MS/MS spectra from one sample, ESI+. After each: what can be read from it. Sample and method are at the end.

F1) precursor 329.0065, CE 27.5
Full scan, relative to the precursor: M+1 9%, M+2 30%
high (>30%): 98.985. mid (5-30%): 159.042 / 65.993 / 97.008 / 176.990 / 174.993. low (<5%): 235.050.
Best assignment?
Tentative composition C9H19Cl3O4P+. The selected precursor is its M+2 isotope peak. RT = 0.0 min

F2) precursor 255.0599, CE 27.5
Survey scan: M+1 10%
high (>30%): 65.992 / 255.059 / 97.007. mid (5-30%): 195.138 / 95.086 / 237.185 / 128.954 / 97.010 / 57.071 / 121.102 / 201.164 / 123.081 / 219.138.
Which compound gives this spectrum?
No formula scored well. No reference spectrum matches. RT = 0.1 min

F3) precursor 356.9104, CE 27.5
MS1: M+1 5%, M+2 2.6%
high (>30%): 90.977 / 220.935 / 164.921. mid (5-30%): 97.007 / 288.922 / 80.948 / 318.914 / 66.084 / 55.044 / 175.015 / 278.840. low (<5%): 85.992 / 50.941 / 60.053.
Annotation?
Likely inorganic or metal-containing ion. A better scan would help confirm this. Estimated probability 0.78. RT = 0.1 min

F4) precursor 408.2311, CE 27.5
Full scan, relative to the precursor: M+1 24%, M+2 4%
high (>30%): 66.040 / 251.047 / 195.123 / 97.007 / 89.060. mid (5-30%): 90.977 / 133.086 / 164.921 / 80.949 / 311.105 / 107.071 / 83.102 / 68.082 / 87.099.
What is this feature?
Fragments with one fitting formula: 133.086 C6H13O3+, 107.071 C4H11O3+, 89.060 C4H9O2+. Commonly read as 133.086 (polyethylene glycol unit), 89.060 (polyethylene glycol unit), though other structures fit. No formula scored well. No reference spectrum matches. RT = 0.1 min

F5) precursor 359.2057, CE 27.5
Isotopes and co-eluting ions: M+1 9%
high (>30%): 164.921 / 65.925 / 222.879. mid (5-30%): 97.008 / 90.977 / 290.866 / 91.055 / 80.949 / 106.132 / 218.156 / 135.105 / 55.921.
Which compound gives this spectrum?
Tentative composition C21H28NO4+. The selected precursor is its M+1 isotope peak. RT = 0.1 min

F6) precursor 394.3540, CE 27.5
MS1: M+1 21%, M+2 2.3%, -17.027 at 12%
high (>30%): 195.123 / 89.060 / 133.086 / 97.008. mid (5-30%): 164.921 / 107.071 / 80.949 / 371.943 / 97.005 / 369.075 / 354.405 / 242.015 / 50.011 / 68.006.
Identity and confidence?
Ion C21H48NO5+, likely [M+NH4]+ of C21H44O5; structure open. Class: Organooxygen compounds. Estimated probability 0.87. RT = 0.1 min.
Annotated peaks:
107.071 C4H11O3+
195.123 C8H19O5+
Ranked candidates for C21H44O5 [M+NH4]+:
23% 2-[2-[2-(2-tridecoxyethoxy)ethoxy]ethoxy]ethanol, CCCCCCCCCCCCCOCCOCCOCCOCCO
4% CCCCCCCCCCCC(C)OCCOCCOCCOCCO (in silico)
73% none of these

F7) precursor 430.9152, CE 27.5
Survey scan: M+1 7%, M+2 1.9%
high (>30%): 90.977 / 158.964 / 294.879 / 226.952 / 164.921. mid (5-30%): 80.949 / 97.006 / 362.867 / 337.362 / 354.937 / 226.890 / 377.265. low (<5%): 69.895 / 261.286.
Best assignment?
Reads as salt cluster ion (C6H6O12Na7+). Estimated probability 0.84. RT = 0.1 min

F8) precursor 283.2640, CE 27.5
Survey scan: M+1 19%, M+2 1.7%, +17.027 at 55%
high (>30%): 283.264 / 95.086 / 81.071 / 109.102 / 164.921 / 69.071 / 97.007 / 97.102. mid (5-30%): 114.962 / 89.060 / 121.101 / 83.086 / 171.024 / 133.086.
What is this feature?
Ion C18H35O2+, likely [M+H]+ of C18H34O2; structure open. Estimated probability 0.87. RT = 0.1 min.
Annotated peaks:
69.071 C5H9+
81.071 C6H9+
83.086 C6H11+
95.086 C7H11+
97.102 C7H13+
109.102 C8H13+
121.101 C9H13+
283.264 C18H35O2+ (precursor)

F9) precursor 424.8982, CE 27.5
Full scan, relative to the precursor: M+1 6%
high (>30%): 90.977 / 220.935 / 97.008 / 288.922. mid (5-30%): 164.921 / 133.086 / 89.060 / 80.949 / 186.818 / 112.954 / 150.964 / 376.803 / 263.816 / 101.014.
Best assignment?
Likely inorganic or metal-containing ion. A better scan would help confirm this. Estimated probability 0.78. RT = 0.1 min

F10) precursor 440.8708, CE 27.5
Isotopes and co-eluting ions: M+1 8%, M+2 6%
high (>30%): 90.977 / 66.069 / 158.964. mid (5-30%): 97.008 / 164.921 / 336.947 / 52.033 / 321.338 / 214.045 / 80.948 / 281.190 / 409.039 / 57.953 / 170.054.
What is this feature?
Likely inorganic or metal-containing ion. Estimated probability 0.80. RT = 0.1 min

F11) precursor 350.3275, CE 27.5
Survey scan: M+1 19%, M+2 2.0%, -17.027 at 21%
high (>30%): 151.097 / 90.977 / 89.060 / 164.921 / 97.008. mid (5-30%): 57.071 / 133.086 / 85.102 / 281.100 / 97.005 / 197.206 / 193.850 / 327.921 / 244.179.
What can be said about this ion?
Ion C19H44NO4+, likely [M+NH4]+ of C19H40O4; structure open. Some main peaks are unassigned, so the spectrum may be mixed. RT = 0.1 min

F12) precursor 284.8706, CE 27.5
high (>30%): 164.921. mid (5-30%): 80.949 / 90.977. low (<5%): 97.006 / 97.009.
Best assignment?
Likely inorganic or metal-containing ion. Estimated probability 0.80. The spectrum may be mixed. RT = 0.1 min

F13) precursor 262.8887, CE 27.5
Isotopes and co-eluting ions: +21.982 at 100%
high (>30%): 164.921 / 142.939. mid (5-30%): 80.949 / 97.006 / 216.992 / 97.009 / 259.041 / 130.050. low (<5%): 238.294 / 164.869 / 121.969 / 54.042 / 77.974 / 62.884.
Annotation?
Likely inorganic or metal-containing ion. Estimated probability 0.80. RT = 0.1 min

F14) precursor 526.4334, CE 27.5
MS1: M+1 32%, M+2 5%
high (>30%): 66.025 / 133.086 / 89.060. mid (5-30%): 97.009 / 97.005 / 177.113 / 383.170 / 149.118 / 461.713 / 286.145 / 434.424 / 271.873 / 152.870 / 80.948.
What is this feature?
Ion C27H60NO8+, likely [M+NH4]+ of C27H56O8; structure open. A better scan would help confirm this. Estimated probability 0.78. RT = 0.1 min.
Annotated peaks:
149.118 C7H17O3+
Ranked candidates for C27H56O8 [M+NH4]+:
32% CCCCCCCCCCCCCOCCOCCOCCOCCOCCOCCOCCO
4% CC(C)CCCCCCCCCCOCCOCCOCCOCCOCCOCCOCCO
64% none of these

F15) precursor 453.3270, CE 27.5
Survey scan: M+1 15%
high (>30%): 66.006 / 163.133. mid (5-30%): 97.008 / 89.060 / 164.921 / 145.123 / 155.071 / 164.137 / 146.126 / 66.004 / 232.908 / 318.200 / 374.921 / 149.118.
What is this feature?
The ion is C22H46NO8+. The selected precursor is its M+1 isotope peak. RT = 0.1 min

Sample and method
Source: Homo sapiens
Mass spectrometer: Thermo Q Exactive Orbitrap
Preparation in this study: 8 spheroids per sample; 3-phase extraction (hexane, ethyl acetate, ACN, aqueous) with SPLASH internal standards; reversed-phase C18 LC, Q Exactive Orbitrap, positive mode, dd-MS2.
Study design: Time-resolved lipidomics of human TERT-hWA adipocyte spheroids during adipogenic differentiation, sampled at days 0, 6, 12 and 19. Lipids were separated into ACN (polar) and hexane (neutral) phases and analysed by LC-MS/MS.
Time: day 12
Strain: TERT-hWA
Material: Adipocyte spheroids
Extract: hexane phase
Method: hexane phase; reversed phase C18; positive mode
Treatment: adipogenic differentiation cocktail
Dataset: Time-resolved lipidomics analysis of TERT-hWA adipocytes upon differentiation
